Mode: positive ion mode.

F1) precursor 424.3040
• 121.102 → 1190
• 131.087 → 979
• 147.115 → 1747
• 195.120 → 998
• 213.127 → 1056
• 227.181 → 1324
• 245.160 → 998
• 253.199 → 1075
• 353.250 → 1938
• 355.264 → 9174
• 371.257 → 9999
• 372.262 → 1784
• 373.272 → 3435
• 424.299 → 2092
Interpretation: The ion is C24H42NO5+. It comes off at 4.6 min.

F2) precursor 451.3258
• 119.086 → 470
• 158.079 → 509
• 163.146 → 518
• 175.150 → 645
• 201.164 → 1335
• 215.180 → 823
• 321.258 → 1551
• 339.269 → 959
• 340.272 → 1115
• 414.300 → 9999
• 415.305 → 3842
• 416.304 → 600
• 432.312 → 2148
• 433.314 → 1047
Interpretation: [M+H]+ of C26H43NO5: Glycoursodeoxycholic acid, CC(CCC(=O)NCC(=O)O)C1CCC2C3C(O)CC4CC(O)CCC4(C)C3CCC12C, or an isomer much like it. Class: Steroids and steroid derivatives. The selected precursor is its M+1 isotope peak. Confidence 0.93. It comes off at 4.7 min.

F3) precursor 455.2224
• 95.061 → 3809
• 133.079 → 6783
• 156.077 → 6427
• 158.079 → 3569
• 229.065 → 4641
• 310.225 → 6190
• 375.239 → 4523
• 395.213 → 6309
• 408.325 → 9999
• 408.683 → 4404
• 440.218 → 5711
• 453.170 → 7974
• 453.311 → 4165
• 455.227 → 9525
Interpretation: Low-mass fragments fit 95.061 C5H7N2+. No formula scored well. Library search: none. It comes off at 4.5 min.

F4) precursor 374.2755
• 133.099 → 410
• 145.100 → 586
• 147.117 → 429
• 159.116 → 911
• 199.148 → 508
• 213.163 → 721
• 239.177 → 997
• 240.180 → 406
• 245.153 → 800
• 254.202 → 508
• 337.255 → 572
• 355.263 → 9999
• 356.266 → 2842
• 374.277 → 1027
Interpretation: Best ion formula, uncertain: C24H37O3+. The selected precursor is its M+1 isotope peak. Confidence 0.78. It comes off at 4.7 min.

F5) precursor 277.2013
• 109.094 → 643
• 125.063 → 524
• 138.925 → 1023
• 145.092 → 1000
• 151.094 → 785
• 163.114 → 666
• 171.111 → 571
• 171.138 → 9999 = C10H19O2+ (loss of C4H10O3)
• 172.145 → 762
• 187.157 → 738
• 219.133 → 690
• 257.085 → 666
• 275.276 → 643
Interpretation: Best ion formula, uncertain: C14H29O5+. A better scan would help confirm this. Confidence 0.78. It comes off at 4.7 min.

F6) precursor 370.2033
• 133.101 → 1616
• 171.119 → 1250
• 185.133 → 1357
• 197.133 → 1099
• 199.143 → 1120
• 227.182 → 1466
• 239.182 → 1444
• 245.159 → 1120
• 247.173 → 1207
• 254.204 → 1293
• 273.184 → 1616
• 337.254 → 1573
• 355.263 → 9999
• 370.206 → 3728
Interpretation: Best ion formula, uncertain: C22H28NO4+. A better scan would help confirm this. Some main peaks are unassigned, so the spectrum may be mixed. It comes off at 4.7 min.

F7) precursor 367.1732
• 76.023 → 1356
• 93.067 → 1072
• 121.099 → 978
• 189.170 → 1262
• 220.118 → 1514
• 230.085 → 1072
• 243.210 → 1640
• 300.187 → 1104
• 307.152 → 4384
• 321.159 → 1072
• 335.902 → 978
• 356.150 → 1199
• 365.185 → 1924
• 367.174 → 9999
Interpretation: Best ion formula, uncertain: C17H28NaO7+. A better scan would help confirm this. It comes off at 4.4 min.

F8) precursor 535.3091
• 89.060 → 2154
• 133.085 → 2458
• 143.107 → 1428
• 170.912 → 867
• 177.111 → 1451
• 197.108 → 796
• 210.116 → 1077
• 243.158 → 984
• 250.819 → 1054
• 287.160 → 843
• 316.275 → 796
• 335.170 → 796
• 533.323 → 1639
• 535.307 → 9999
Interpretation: Best ion formula, uncertain: C24H48NaO11+. This ion alone may not settle the call. It comes off at 4.3 min.

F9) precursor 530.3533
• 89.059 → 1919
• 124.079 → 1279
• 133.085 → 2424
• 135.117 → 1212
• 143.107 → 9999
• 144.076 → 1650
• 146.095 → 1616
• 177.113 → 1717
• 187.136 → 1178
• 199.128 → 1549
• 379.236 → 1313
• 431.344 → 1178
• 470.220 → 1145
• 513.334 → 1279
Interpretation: Best ion formula, uncertain: C24H52NO11+. A better scan would help confirm this. It comes off at 4.3 min.

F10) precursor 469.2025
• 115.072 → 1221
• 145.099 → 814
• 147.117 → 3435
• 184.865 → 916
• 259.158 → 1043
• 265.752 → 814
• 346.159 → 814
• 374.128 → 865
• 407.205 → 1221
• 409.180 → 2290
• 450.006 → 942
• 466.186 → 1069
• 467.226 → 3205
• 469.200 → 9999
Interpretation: Best ion formula, uncertain: C21H34NaO10+. A better scan would help confirm this. It comes off at 4.8 min.

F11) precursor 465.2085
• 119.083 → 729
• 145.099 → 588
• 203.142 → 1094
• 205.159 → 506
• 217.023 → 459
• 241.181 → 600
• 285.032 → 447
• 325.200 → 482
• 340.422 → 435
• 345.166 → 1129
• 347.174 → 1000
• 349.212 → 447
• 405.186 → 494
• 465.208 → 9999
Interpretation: Best ion formula, uncertain: C22H34NaO9+. A better scan would help confirm this. It comes off at 4.8 min.

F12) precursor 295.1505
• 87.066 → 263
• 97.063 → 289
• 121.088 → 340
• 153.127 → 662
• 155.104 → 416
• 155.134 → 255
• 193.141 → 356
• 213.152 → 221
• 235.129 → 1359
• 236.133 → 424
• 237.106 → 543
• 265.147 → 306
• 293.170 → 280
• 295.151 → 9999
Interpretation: Best ion formula, uncertain: C14H24NaO5+. A better scan would help confirm this. It comes off at 4.3 min.

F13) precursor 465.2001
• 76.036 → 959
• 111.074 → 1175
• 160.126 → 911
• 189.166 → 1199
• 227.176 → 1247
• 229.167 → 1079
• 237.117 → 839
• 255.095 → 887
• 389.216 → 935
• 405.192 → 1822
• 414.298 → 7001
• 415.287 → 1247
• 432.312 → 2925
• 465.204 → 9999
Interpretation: No formula scored well. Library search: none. It comes off at 4.7 min.

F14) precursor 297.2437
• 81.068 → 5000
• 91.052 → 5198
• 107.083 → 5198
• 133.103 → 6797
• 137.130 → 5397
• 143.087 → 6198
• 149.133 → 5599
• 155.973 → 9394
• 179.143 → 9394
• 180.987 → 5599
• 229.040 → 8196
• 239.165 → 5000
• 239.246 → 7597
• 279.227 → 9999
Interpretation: The ion is C18H33O3+. A better scan would help confirm this. Some main peaks are unassigned, so the spectrum may be mixed. It comes off at 4.7 min.

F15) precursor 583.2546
• 89.060 → 1074
• 133.086 → 1456
• 177.113 → 978
• 223.127 → 1026 = C8H19N2O5+
• 224.092 → 1409 = C11H14NO4+
• 270.851 → 1146
• 285.125 → 1671
• 297.122 → 2697 = C17H17N2O3+
• 299.137 → 2411 = C17H19N2O3+
• 301.152 → 1026
• 387.324 → 1002
• 544.314 → 1002
• 567.262 → 1122
• 583.252 → 9999 = C33H35N4O6+ (precursor)
Interpretation: Best ion formula, uncertain: C33H35N4O6+. Confidence 0.86. It comes off at 4.5 min.

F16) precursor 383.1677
• 79.054 → 254 = C6H7+
• 87.044 → 851 = C4H7O2+
• 121.101 → 804 = C9H13+
• 125.093 → 176 = C6H14NaO+
• 139.114 → 208
• 203.128 → 425 = C10H19O4+ (loss of C7H9NaO4)
• 241.140 → 185 = C11H22NaO4+ (loss of C6H6O4)
• 263.128 → 421 = C15H19O4+ (loss of C2H9NaO4)
• 321.166 → 379 = C16H26NaO5+ (loss of CH2O3)
• 323.150 → 915 = C17H23O6+ (loss of H5NaO2)
• 324.146 → 615
• 345.265 → 162
• 381.188 → 1133
• 383.168 → 9999 = C17H28NaO8+ (precursor)
Interpretation: Best ion formula, uncertain: C17H28NaO8+. Confidence 0.61. It comes off at 4.6 min.

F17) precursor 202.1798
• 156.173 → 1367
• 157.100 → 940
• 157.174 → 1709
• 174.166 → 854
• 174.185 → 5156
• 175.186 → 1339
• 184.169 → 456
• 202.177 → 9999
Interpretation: Losses from the precursor: CO to 174.185, CH2O2 to 156.173. Low-mass fragments fit 174.185 C10H24NO+. No formula scored well. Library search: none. It comes off at 4.4 min.

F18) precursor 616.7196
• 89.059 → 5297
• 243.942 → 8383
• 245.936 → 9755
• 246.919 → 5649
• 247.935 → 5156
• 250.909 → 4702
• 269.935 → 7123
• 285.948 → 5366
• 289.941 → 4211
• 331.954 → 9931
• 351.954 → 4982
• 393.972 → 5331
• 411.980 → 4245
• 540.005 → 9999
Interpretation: Likely inorganic or metal-containing ion. Confidence 0.65. It comes off at 4.5 min.

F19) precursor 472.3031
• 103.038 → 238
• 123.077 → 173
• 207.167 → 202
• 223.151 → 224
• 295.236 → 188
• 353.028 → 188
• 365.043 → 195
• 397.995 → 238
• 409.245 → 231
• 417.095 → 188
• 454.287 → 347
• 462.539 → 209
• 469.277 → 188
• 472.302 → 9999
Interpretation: Best ion formula, uncertain: C26H43NNaO5+. A better scan would help confirm this. It comes off at 4.7 min.

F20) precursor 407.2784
• 213.161 → 1330
• 243.138 → 3293
• 245.151 → 866
• 307.241 → 2546 = C23H31+ (loss of CH8O5)
• 325.249 → 984
• 335.239 → 1196
• 353.248 → 9999 = C24H33O2+ (loss of 3 H2O)
• 354.250 → 2805
• 369.242 → 959
• 371.258 → 4763 = C24H35O3+ (loss of 2 H2O)
• 372.261 → 1758
• 389.268 → 5825 = C24H37O4+ (loss of H2O)
• 390.274 → 2497
• 407.281 → 2531 = C24H39O5+ (precursor)
Interpretation: Tentatively 3-alpha-7-beta-12-keto, CC(CCC(=O)O)C1CCC2C3C(O)CC4CC(O)CCC4(C)C3CC(=O)C12C (C24H38O5, [M+H]+). Class: Steroids and steroid derivatives. Confidence 0.57. It comes off at 4.4 min.
Candidates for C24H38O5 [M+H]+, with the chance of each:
  3-alpha-7-beta-12-keto, CC(CCC(=O)O)C1CCC2C3C(O)CC4CC(O)CCC4(C)C3CC(=O)C12C 0.57
  3alpha,12beta-Dihydroxy-11-oxo-5beta-cholan-24-oic Acid, CC(CCC(=O)O)C1CCC2C3CCC4CC(O)CCC4(C)C3C(=O)C(O)C12C 0.05
  CC(CCC(=O)O)C1CC(=O)C2C3CCC4CC(O)CCC4(C)C3CC(O)C12C 0.04
  none of these 0.34

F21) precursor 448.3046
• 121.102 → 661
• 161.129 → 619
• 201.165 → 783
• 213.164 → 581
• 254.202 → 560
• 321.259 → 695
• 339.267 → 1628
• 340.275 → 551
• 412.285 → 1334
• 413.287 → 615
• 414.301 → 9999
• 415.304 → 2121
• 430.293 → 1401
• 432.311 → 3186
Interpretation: The ion is C26H42NO5+. It comes off at 4.7 min.

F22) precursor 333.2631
• 81.068 → 1021
• 109.104 → 1312
• 113.096 → 1042 = C7H13O+
• 121.100 → 1083
• 123.079 → 646
• 135.119 → 1166
• 137.128 → 1250
• 146.132 → 833
• 149.131 → 792
• 223.172 → 979
• 279.233 → 9999 = C18H31O2+ (loss of 3 H2O)
• 280.027 → 1312
• 280.242 → 1625
• 297.239 → 1604
Interpretation: Likely formula C18H36O5 ([M+H]+, ion C18H37O5+). Class: Fatty Acyls. A better scan would help confirm this. Confidence 0.93. It comes off at 4.7 min.

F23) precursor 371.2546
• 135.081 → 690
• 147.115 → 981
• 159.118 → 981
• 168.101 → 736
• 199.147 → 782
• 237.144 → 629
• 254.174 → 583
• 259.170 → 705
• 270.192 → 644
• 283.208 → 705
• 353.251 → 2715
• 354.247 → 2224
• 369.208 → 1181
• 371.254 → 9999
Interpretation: Best ion formula, uncertain: C22H36NaO3+. A better scan would help confirm this. It comes off at 4.6 min.

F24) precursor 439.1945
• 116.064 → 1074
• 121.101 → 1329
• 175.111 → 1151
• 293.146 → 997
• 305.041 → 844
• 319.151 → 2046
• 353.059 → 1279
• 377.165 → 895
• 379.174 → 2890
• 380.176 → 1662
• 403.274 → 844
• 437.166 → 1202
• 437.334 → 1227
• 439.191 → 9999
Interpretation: Best ion formula, uncertain: C20H32NaO9+. A better scan would help confirm this. It comes off at 4.3 min.

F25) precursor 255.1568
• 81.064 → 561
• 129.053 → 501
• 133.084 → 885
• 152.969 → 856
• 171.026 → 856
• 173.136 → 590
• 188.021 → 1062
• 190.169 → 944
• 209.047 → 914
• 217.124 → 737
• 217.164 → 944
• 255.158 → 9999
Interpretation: Best ion formula, uncertain: C12H24NaO4+. A better scan would help confirm this. It comes off at 4.7 min.

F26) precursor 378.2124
• 93.069 → 1022 = C7H9+
• 119.087 → 756
• 121.100 → 9999 = C9H13+
• 135.114 → 897
• 161.130 → 2269
• 177.127 → 1456 = C12H17O+
• 179.137 → 658
• 237.153 → 1750
• 241.142 → 826 = C13H21O4+ (loss of C4H11NO4)
• 299.181 → 1428
• 301.165 → 5351 = C15H25O6+ (loss of C2H7NO2)
• 302.172 → 672
• 319.154 → 1372
• 378.216 → 644
Interpretation: Best ion formula, uncertain: C17H32NO8+. A better scan would help confirm this. Confidence 0.86. It comes off at 4.6 min.

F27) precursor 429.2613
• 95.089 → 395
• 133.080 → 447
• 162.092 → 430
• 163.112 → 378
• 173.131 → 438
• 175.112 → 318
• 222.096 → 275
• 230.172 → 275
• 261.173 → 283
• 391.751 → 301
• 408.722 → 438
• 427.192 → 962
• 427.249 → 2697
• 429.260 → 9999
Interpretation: The ion is C24H38NaO5+. A better scan would help confirm this. It comes off at 4.3 min.

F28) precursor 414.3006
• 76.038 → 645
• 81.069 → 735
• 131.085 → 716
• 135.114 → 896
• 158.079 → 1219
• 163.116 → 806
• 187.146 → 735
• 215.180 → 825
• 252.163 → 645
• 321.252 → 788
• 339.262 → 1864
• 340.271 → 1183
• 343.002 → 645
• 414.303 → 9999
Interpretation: Low-mass fragments fit 131.085 C10H11+, 81.069 C6H9+, 76.038 C2H6NO2+. No formula scored well. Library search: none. It comes off at 4.7 min.

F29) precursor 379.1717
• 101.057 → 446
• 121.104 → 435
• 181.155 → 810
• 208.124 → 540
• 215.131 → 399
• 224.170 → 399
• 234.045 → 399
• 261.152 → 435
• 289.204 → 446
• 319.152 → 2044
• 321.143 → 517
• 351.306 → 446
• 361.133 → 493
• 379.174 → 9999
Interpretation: The ion is C18H28NaO7+. A better scan would help confirm this. It comes off at 4.5 min.

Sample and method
Sample origin: Homo sapiens
MS platform: maXis impact HD
Method: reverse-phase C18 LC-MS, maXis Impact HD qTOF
Material: stool (fecal swab)
Extract: 90% ethanol-water
Title: American Gut Phase 1 - Metabolomics
Tags: human, stool, fecal, metabolome
MassIVE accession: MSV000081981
